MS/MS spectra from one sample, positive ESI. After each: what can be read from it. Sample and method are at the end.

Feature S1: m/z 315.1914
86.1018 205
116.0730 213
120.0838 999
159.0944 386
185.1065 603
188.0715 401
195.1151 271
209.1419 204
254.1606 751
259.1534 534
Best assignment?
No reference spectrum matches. No formula scored well. Elutes at 3.5 min.

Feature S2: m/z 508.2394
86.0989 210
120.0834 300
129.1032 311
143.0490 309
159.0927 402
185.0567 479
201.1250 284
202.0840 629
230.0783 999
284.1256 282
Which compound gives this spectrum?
C23H34N5O8+; most likely C23H33N5O8 as [M+H]+. No structure assigned. Elutes at 3.5 min.
Peak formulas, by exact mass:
- 143.0490 C10H7O+
- 185.0567 C10H7N3O+•
- 201.1250 C12H15N3+•
Chance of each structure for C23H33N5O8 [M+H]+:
- 0.07 CC(C)CC(NC(=O)C(CC(=O)O)NC(=O)C(N)CC(N)=O)C(=O)NC(Cc1ccccc1)C(=O)O (in silico)
- 0.03 CCC(C)C(NC(=O)C(CC(=O)O)NC(=O)C(N)CC(N)=O)C(=O)NC(Cc1ccccc1)C(=O)O (in silico)
- 0.90 something else

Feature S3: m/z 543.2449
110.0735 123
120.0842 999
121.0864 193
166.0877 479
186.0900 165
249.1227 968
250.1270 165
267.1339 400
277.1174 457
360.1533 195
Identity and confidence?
C27H35N4O8+; most likely C27H34N4O8 as [M+H]+. No structure assigned. This scan alone may not settle the call. Elutes at 3.6 min.
Peak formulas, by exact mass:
- 186.0900 C12H12NO+
- 249.1227 C13H17N2O3+
- 267.1339 C13H19N2O4+
- 277.1174 C14H17N2O4+
- 360.1533 C18H22N3O5+ (loss of C9H13NO3)

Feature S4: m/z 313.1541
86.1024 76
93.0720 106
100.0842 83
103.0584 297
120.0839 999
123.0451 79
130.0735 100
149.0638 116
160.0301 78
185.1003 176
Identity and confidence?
The ion is C18H21N2O3+. Some main peaks are unassigned, so the spectrum may be mixed. Elutes at 3.6 min.

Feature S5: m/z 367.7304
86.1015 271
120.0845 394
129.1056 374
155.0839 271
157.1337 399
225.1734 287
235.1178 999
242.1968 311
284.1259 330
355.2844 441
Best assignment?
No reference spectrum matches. No formula scored well. Small ions: 157.1337 C8H17N2O+. Elutes at 3.6 min.

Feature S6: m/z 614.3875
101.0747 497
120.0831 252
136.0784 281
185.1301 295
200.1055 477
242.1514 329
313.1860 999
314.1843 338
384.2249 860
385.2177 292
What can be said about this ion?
C28H52N7O8+; most likely C28H51N7O8 as [M+H]+. No structure assigned. Elutes at 3.6 min.
Peak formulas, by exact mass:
- 200.1055 C13H14NO+
- 314.1843 C18H24N3O2+
- 385.2177 C16H29N6O5+

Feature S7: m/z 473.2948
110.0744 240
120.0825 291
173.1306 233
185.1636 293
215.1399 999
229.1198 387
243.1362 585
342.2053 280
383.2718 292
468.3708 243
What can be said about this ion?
Ion formula probably C22H41N4O7+. This scan alone may not settle the call. Elutes at 3.6 min.
Peak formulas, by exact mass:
- 185.1636 C10H21N2O+
- 215.1399 C10H19N2O3+
- 229.1198 C13H15N3O+•
- 342.2053 C21H28NO3+ (loss of CH13N3O4)

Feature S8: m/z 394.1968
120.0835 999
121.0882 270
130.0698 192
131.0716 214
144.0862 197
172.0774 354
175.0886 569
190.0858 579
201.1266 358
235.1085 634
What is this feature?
C19H28N3O6+; most likely C19H27N3O6 as [M+H]+. No structure assigned. Elutes at 3.7 min.

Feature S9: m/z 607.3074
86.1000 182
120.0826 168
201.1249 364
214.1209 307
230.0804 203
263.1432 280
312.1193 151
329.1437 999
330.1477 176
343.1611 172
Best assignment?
Ion formula probably C28H43N6O9+. Elutes at 3.7 min.
Peak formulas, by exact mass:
- 201.1249 C12H15N3+•
- 230.0804 C13H12NO3+
- 263.1432 C19H19O+
- 312.1193 C13H18N3O6+
- 329.1437 C13H21N4O6+
- 343.1611 C14H23N4O6+
Chance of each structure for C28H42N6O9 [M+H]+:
- 0.08 CC(C)CC(N)C(=O)NC(CC(=O)O)C(=O)NC(CC(N)=O)C(=O)NC(C(=O)NC(Cc1ccccc1)C(=O)O)C(C)C (in silico)
- 0.04 CCC(C)C(NC(=O)C(CC(=O)O)NC(=O)C(CC(N)=O)NC(=O)C(N)C(C)C)C(=O)NC(Cc1ccccc1)C(=O)O (in silico)
- 0.88 something else

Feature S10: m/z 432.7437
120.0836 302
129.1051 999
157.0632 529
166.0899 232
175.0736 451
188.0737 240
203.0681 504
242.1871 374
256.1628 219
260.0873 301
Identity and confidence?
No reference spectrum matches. No formula scored well. Elutes at 3.7 min.

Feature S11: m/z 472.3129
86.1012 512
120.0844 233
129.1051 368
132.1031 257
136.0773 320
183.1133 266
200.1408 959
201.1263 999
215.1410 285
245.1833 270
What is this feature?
Ion formula probably C22H42N5O6+. This scan alone may not settle the call. Elutes at 3.8 min.
Peak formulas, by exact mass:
- 183.1133 C9H15N2O2+
- 201.1263 C14H17O+
- 215.1410 C13H17N3+•

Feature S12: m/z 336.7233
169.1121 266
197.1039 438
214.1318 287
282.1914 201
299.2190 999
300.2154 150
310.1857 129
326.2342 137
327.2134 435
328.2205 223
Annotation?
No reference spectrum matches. No formula scored well. Elutes at 3.8 min.

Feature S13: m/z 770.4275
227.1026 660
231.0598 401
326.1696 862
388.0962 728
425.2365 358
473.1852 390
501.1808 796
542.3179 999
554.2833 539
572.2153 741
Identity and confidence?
C35H60N7O12+; most likely C35H59N7O12 as [M+H]+. No structure assigned. Elutes at 3.8 min.
Peak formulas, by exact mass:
- 231.0598 C8H11N2O6+
- 501.1808 C20H29N4O11+
- 554.2833 C25H40N5O9+
- 572.2153 C23H34N5O12+ (loss of C12H26N2)

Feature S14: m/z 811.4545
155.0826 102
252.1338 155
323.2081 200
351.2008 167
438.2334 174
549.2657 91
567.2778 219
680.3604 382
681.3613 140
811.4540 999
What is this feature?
Ion formula probably C37H63N8O12+. Elutes at 3.9 min.
Peak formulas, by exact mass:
- 252.1338 C12H18N3O3+
- 323.2081 C16H27N4O3+
- 811.4540 C37H63N8O12+ precursor

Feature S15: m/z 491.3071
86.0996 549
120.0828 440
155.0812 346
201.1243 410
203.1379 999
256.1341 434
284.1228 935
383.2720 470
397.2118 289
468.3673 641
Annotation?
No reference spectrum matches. No formula scored well. Elutes at 3.9 min.

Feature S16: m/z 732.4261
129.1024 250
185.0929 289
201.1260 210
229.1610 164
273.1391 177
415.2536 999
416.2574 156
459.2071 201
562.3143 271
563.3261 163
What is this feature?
C36H58N7O9+; most likely C36H57N7O9 as [M+H]+. No structure assigned. This scan alone may not settle the call. Elutes at 4.0 min.
Peak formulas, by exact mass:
- 129.1024 C6H13N2O+
- 201.1260 C14H17O+
- 415.2536 C19H35N4O6+
- 459.2071 C19H31N4O9+

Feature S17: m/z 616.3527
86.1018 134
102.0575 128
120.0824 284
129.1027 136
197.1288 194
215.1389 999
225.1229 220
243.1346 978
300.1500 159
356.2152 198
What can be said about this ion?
Ion formula probably C28H50N5O10+. This scan alone may not settle the call. Elutes at 4.0 min.
Peak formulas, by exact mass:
- 129.1027 C6H13N2O+
- 197.1288 C10H17N2O2+
- 215.1389 C10H19N2O3+
- 225.1229 C11H17N2O3+
- 243.1346 C11H19N2O4+

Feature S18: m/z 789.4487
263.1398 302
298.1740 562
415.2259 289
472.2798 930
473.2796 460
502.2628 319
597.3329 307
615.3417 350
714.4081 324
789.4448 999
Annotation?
C38H61N8O10+; most likely C38H60N8O10 as [M+H]+. No structure assigned. Likely class: Polypeptides. This scan alone may not settle the call. Elutes at 4.0 min.
Peak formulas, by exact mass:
- 263.1398 C14H19N2O3+
- 472.2798 C26H38N3O5+
- 714.4081 C37H56N5O9+ (loss of CH5N3O)
- 789.4448 C38H61N8O10+ precursor

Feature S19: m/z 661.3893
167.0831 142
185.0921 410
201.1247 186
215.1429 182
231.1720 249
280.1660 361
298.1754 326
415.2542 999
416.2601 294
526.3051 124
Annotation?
C33H53N6O8+; most likely C33H52N6O8 as [M+H]+. No structure assigned. Elutes at 4.0 min.
Peak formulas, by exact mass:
- 185.0921 C8H13N2O3+
- 201.1247 C12H15N3+•
- 215.1429 C15H19O+
- 231.1720 C14H21N3+•
- 298.1754 C14H24N3O4+
- 415.2542 C19H35N4O6+
Chance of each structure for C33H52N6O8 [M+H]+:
- 0.12 CC(C)CC(NC(=O)C(CO)NC(=O)C1CCCN1C(=O)C(Cc1ccccc1)NC(=O)C(N)C(C)C)C(=O)NC(C(=O)O)C(C)C (in silico)
- 0.88 something else

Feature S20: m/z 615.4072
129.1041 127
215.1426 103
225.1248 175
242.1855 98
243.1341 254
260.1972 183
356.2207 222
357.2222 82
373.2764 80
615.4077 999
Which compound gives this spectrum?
Ion formula probably C29H55N6O8+. Elutes at 4.1 min.
Peak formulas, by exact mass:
- 215.1426 C15H19O+
- 225.1248 C14H15N3+•
- 242.1855 C12H24N3O2+
- 260.1972 C12H26N3O3+
- 356.2207 C19H32O6+•
- 615.4077 C29H55N6O8+ precursor
Chance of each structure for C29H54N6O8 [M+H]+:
- 0.10 CCC(C)C(N)C(=O)NC(CCC(=O)O)C(=O)NC(C(=O)NC(CCCCN)C(=O)NC(C(=O)O)C(C)CC)C(C)CC (in silico)
- 0.03 CC(C)CC(N)C(=O)NC(CCC(=O)O)C(=O)NC(CC(C)C)C(=O)NC(CC(C)C)C(=O)NC(CCCCN)C(=O)O
- 0.87 something else

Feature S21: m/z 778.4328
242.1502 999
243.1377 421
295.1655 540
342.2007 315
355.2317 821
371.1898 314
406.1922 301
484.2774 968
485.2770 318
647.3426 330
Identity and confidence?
C37H60N7O11+; most likely C37H59N7O11 as [M+H]+. No structure assigned. Elutes at 4.1 min.
Peak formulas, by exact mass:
- 242.1502 C11H20N3O3+
- 243.1377 C16H19O2+
- 485.2770 C26H37N4O5+

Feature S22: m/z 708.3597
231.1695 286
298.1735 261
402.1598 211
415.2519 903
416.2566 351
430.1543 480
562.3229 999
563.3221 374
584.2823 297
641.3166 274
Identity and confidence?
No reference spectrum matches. No formula scored well. Elutes at 4.1 min.

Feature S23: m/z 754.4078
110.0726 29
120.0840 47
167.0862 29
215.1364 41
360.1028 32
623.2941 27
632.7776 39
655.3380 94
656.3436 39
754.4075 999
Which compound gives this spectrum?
C36H57N7NaO9+; most likely C36H57N7O9 as [M+Na]+. No structure assigned. Another ion of the same compound would help confirm this. Elutes at 4.1 min.
Peak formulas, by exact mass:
- 167.0862 C13H11+
- 215.1364 C8H20N2NaO3+
- 655.3380 C31H48N6NaO8+ (loss of C5H9NO)
- 754.4075 C36H57N7NaO9+ precursor

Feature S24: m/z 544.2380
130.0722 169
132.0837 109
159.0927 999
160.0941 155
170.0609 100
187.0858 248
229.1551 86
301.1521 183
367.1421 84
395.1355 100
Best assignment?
Ion formula probably C26H34N5O8+. This scan alone may not settle the call. Elutes at 4.1 min.

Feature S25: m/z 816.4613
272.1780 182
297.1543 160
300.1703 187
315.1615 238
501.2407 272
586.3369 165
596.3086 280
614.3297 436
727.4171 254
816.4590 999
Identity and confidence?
Ion formula probably C39H62N9O10+. Elutes at 4.2 min.
Peak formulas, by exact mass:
- 300.1703 C17H22N3O2+
- 816.4590 C39H62N9O10+ precursor

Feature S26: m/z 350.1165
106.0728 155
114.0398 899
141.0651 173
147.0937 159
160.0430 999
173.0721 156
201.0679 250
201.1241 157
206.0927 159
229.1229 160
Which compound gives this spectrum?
[M+H]+ of C16H19N3O4S; a weak lead is Ampicillin, CC1(C)SC2C(NC(=O)C(N)c3ccccc3)C(=O)N2C1C(=O)O or something close to it. Elutes at 4.4 min.
Peak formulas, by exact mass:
- 141.0651 C6H9N2O2+
- 147.0937 C6H15N2S+
- 160.0430 C6H10NO2S+ (loss of C10H10N2O2)
- 201.0679 C8H13N2O2S+ (loss of C8H7NO2)
- 206.0927 C10H12N3O2+ (loss of C6H8O2S)
- 229.1229 C15H17O2+ (loss of CH3N3O2S)
Chance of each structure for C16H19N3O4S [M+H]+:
- 0.58 Ampicillin, CC1(C)SC2C(NC(=O)C(N)c3ccccc3)C(=O)N2C1C(=O)O
- 0.04 Penicillin T, CC1(C)SC2C(NC(=O)Cc3ccc(N)cc3)C(=O)N2C1C(=O)O
- 0.03 CC1(C)SC(=O)C(NC(=O)C(N)c2ccccc2)=CNC1C(=O)O
- 0.35 something else

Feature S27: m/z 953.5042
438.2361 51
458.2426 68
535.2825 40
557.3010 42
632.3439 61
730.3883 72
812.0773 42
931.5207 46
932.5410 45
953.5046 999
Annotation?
C44H70N10NaO12+; most likely C44H70N10O12 as [M+Na]+. No structure assigned. Another ion of the same compound would help confirm this. Elutes at 4.4 min.

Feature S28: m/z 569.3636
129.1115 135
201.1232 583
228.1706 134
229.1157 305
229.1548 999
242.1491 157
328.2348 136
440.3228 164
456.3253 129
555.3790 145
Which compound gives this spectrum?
Ion formula probably C27H49N6O7+. This scan alone may not settle the call. Elutes at 4.5 min.
Peak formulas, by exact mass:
- 201.1232 C9H17N2O3+
- 228.1706 C11H22N3O2+
- 229.1157 C8H15N5O3+•
- 229.1548 C11H21N2O3+
- 242.1491 C11H20N3O3+
- 440.3228 C22H42N5O4+ (loss of C5H7NO3)

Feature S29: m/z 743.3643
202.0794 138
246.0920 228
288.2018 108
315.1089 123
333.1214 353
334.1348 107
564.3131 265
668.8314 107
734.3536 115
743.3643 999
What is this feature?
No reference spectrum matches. No formula scored well. Elutes at 4.6 min.

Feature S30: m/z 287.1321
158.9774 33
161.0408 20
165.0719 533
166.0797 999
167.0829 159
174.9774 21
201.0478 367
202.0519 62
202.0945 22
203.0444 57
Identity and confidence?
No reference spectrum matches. Formula candidates: C15H19N4S+ (score 0.62, explains 62%). Top candidate: [M+H]+ of C15H18N4S. Assuming C15H19N4S+: assigned ions: 201.0478 C11H9N2S+, 165.0719 C10H13S+. Elutes at 4.9 min.

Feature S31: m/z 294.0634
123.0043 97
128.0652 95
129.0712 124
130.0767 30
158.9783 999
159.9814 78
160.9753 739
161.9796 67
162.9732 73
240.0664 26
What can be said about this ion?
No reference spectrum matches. Formula candidates: C10H16NO7S+ (score 0.24, explains 65%). Elutes at 4.9 min.

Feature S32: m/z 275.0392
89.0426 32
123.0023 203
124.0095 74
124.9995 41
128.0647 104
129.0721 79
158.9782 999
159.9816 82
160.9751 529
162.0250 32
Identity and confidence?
Ion formula probably C16H13Cl2+. This scan alone may not settle the call. Some main peaks are unassigned, so the spectrum may be mixed. Elutes at 5.1 min.

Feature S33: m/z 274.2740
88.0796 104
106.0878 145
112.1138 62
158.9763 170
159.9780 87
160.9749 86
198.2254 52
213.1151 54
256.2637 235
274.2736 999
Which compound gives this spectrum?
C16H36NO2+; most likely C16H35NO2 as [M+H]+. No structure assigned. Elutes at 5.6 min.

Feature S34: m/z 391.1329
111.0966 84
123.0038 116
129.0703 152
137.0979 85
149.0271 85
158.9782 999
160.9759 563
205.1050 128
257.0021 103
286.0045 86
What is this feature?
The ion is C21H25Cl2N2O+. This scan alone may not settle the call. Some main peaks are unassigned, so the spectrum may be mixed. Elutes at 5.7 min.

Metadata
Source: Homo sapiens
Mass spectrometer: maXis
Preparation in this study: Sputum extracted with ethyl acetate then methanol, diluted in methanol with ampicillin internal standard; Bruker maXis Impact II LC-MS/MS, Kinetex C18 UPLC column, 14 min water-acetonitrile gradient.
Extract: ethyl acetate and methanol
Method: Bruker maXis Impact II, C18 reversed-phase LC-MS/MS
Material: sputum
Clinical group: cystic fibrosis
Data set: Longitudinal CF Sputum Samples
